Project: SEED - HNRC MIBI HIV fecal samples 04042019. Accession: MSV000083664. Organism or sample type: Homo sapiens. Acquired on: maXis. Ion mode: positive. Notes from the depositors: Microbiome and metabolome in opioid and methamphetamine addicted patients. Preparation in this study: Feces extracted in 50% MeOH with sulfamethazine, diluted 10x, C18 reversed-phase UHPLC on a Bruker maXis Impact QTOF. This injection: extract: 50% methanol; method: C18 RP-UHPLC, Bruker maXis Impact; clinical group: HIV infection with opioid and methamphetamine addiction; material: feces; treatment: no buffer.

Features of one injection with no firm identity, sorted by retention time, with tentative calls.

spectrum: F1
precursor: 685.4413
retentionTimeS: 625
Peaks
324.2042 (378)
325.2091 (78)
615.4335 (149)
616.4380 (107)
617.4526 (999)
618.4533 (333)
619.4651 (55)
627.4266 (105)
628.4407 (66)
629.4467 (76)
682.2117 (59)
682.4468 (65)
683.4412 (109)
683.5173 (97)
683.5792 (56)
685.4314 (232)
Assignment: Ranked ion formulas (unconfirmed): C42H63NaO4P+ (score 0.09, explains 76%).

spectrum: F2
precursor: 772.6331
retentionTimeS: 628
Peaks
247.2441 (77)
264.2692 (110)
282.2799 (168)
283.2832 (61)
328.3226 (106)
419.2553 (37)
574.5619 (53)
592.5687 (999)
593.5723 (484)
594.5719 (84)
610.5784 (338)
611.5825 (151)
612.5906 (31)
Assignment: Ion C44H86NO9+, likely [M+H]+ of C44H85NO9; structure open. (p = 0.99).
Peak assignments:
m/z 264.2692 C18H34N+
m/z 282.2799 C18H36NO+
m/z 328.3226 C20H42NO2+
m/z 592.5687 C38H74NO3+
m/z 610.5784 C38H76NO4+

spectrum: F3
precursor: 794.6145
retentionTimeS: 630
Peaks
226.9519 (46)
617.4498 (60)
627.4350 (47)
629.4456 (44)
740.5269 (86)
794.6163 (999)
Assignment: Composition C44H85NNaO9+; not identified further. Another ion of the same compound would help confirm this. (p = 0.97)
